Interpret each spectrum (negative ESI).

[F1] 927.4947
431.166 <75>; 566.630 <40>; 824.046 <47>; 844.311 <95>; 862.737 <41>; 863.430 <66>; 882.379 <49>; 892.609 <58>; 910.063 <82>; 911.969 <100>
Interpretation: Best ion formula, uncertain: C47H75O18-. A better scan would help confirm this. Much of the strong signal is not assigned to this ion. Retention 5581 s. Energy setting: 35.

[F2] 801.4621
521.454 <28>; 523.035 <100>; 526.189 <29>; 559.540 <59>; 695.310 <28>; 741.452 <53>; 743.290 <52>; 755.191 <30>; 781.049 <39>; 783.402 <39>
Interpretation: Best ion formula, uncertain: C41H69O15-. A better scan would help confirm this. Much of the strong signal is not assigned to this ion. Retention 5585 s. Energy setting: 35.

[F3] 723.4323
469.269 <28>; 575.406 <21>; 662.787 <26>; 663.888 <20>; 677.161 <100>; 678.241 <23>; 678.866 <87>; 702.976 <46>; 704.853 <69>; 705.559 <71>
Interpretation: Best ion formula, uncertain: C39H63O12-. Much of the strong signal is not assigned to this ion. Retention 5586 s. Energy setting: 35.

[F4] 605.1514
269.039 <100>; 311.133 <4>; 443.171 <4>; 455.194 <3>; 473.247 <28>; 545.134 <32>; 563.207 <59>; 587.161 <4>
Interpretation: Best ion formula, uncertain: C28H29O15-. A better scan would help confirm this. Retention 5587 s. Energy setting: 35.

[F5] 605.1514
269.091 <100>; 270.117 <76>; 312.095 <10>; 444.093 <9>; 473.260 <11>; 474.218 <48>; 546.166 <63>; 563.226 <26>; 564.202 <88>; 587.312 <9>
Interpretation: Best ion formula, uncertain: C28H29O15-. A better scan would help confirm this. Much of the strong signal is not assigned to this ion. Retention 5590 s. Energy setting: 35.

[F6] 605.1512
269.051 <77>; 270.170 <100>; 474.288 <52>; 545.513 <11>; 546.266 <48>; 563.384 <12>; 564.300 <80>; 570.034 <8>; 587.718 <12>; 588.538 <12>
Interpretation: Best ion formula, uncertain: C28H29O15-. Much of the strong signal is not assigned to this ion. Retention 5593 s. Energy setting: 35.

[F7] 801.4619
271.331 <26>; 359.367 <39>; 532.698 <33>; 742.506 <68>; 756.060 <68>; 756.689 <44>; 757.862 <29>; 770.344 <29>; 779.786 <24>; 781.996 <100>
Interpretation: Best ion formula, uncertain: C41H69O15-. A better scan would help confirm this. Much of the strong signal is not assigned to this ion. Retention 5594 s. Energy setting: 35.

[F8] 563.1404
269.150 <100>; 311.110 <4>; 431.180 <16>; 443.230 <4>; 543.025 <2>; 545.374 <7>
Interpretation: The ion is C26H27O14-. A better scan would help confirm this. Much of the strong signal is not assigned to this ion. Retention 5605 s. Energy setting: 35.

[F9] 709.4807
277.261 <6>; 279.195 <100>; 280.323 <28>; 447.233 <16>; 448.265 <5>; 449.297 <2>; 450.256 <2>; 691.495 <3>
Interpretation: Best ion formula, uncertain: C40H70O8P-. A better scan would help confirm this. Retention 5608 s. Energy setting: 35.

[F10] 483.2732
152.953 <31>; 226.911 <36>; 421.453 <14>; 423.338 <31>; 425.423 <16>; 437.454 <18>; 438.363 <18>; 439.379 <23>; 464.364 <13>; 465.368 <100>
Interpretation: Best ion formula, uncertain: C22H44O9P-. A better scan would help confirm this. Much of the strong signal is not assigned to this ion. Retention 5612 s. Energy setting: 35.

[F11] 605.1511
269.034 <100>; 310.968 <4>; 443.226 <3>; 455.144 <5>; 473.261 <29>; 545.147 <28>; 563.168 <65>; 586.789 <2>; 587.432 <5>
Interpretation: Best ion formula, uncertain: C28H29O15-. A better scan would help confirm this. Much of the strong signal is not assigned to this ion. Retention 5623 s. Energy setting: 35.

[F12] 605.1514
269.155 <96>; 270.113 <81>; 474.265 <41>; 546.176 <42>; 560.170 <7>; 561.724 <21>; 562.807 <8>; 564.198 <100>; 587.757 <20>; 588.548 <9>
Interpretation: Best ion formula, uncertain: C28H29O15-. A better scan would help confirm this. Much of the strong signal is not assigned to this ion. Retention 5626 s. Energy setting: 35.

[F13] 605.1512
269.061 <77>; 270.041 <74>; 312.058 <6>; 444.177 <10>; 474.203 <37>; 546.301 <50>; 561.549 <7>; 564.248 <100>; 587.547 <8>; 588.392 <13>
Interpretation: Best ion formula, uncertain: C28H29O15-. Much of the strong signal is not assigned to this ion. Retention 5628 s. Energy setting: 35.

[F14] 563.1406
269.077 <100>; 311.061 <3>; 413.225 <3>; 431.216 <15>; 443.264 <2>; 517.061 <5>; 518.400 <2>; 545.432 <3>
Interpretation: Best ion formula, uncertain: C26H27O14-. A better scan would help confirm this. Much of the strong signal is not assigned to this ion. The spectrum may be mixed. Retention 5640 s. Energy setting: 35.

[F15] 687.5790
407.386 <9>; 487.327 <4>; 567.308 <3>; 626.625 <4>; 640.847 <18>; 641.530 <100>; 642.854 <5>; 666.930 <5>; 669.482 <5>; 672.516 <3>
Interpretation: Reads as inorganic or metal-containing ion. The spectrum may be mixed. Retention 5641 s. Energy setting: 35.

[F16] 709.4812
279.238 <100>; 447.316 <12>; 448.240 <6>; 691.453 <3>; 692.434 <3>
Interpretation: Best ion formula, uncertain: C40H70O8P-. A better scan would help confirm this. Much of the strong signal is not assigned to this ion. Retention 5646 s. Energy setting: 35.

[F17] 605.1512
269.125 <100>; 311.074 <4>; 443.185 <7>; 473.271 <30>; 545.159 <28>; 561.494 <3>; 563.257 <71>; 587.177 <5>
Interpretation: Best ion formula, uncertain: C28H29O15-. A better scan would help confirm this. Much of the strong signal is not assigned to this ion. Retention 5658 s. Energy setting: 35.

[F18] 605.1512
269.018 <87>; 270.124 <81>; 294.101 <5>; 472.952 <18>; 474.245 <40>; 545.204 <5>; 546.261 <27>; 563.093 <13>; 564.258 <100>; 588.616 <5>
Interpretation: Best ion formula, uncertain: C28H29O15-. A better scan would help confirm this. Much of the strong signal is not assigned to this ion. Retention 5661 s. Energy setting: 35.

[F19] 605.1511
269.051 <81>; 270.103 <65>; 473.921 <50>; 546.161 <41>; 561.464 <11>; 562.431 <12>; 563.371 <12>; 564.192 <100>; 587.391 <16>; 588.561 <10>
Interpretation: Best ion formula, uncertain: C28H29O15-. Much of the strong signal is not assigned to this ion. Retention 5664 s. Energy setting: 35.

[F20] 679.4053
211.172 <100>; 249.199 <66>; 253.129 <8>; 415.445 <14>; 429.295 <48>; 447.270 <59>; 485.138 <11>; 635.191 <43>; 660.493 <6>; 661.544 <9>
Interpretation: Best ion formula, uncertain: C37H59O11-. Another ion of the same compound would help confirm this. Much of the strong signal is not assigned to this ion. Retention 5669 s. Energy setting: 35.

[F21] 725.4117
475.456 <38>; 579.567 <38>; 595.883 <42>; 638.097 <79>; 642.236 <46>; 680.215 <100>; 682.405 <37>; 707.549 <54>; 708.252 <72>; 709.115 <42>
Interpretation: Best ion formula, uncertain: C38H61O13-. Much of the strong signal is not assigned to this ion. Retention 5671 s. Energy setting: 35.

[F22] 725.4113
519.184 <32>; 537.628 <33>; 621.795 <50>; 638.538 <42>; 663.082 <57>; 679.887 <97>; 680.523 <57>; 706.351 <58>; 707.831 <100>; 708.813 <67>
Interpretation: Best ion formula, uncertain: C38H61O13-. A better scan would help confirm this. Much of the strong signal is not assigned to this ion. Retention 5674 s. Energy setting: 35.

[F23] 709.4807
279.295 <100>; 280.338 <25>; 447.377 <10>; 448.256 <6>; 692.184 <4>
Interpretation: Best ion formula, uncertain: C40H70O8P-. A better scan would help confirm this. Much of the strong signal is not assigned to this ion. Retention 5678 s. Energy setting: 35.

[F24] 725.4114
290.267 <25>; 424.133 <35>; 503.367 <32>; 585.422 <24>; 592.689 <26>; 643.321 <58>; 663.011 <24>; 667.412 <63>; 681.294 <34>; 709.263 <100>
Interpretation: Best ion formula, uncertain: C38H61O13-. A better scan would help confirm this. Much of the strong signal is not assigned to this ion. Retention 5685 s. Energy setting: 35.

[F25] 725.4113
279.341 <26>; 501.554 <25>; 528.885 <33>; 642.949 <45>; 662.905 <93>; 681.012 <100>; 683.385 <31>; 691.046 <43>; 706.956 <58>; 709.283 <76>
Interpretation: Best ion formula, uncertain: C38H61O13-. Much of the strong signal is not assigned to this ion. Retention 5687 s. Energy setting: 35.

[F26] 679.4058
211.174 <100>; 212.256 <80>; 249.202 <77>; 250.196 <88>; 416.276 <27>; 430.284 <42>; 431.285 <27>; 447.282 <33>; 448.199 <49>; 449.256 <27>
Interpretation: Best ion formula, uncertain: C37H59O11-. Another ion of the same compound would help confirm this. Much of the strong signal is not assigned to this ion. Retention 5690 s. Energy setting: 35.

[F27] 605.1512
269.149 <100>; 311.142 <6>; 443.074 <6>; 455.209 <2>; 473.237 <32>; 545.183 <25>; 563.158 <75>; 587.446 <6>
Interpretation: The ion is C28H29O15-. A better scan would help confirm this. Much of the strong signal is not assigned to this ion. Retention 5690 s. Energy setting: 35.

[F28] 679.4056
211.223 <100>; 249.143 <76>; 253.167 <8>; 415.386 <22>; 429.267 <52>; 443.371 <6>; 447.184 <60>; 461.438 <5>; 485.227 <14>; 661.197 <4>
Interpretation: Best ion formula, uncertain: C37H59O11-. Another ion of the same compound would help confirm this. Much of the strong signal is not assigned to this ion. Retention 5693 s. Energy setting: 35.

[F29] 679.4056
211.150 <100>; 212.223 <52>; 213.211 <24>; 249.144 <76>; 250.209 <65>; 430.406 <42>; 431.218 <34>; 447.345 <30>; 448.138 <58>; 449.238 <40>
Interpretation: Best ion formula, uncertain: C37H59O11-. Another ion of the same compound would help confirm this. Much of the strong signal is not assigned to this ion. Retention 5693 s. Energy setting: 35.

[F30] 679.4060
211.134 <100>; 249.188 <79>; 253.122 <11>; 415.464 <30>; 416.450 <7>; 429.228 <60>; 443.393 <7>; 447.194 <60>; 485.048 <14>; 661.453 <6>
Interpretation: Best ion formula, uncertain: C37H59O11-. Another ion of the same compound would help confirm this. Retention 5695 s. Energy setting: 35.

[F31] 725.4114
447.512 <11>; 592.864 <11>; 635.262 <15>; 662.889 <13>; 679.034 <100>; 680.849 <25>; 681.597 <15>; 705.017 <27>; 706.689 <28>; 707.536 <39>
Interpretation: Best ion formula, uncertain: C38H61O13-. Much of the strong signal is not assigned to this ion. Retention 5696 s. Energy setting: 35.

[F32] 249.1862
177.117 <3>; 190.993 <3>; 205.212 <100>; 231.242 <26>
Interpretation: Best ion formula, uncertain: C16H25O2-. Much of the strong signal is not assigned to this ion. Retention 5697 s. Energy setting: 35.

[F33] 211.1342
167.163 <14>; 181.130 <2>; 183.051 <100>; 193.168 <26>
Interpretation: Best ion formula, uncertain: C12H19O3-. A better scan would help confirm this. Much of the strong signal is not assigned to this ion. Retention 5697 s. Energy setting: 35.

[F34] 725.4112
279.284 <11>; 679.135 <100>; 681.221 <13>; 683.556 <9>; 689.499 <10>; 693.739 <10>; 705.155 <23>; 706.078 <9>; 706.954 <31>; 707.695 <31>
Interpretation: Best ion formula, uncertain: C38H61O13-. Much of the strong signal is not assigned to this ion. Retention 5698 s. Energy setting: 35.

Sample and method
Listed for the study as a whole: Petroselinum crispum, blank sample
Instrument: LTQ-FT (Thermo Fisher Scientific)
This injection: cultivar: Paramount; tissue: shoot; organism: Petroselinum crispum; treatment: greenhouse grown
Dataset: LC-MS analysis of parsley
Repository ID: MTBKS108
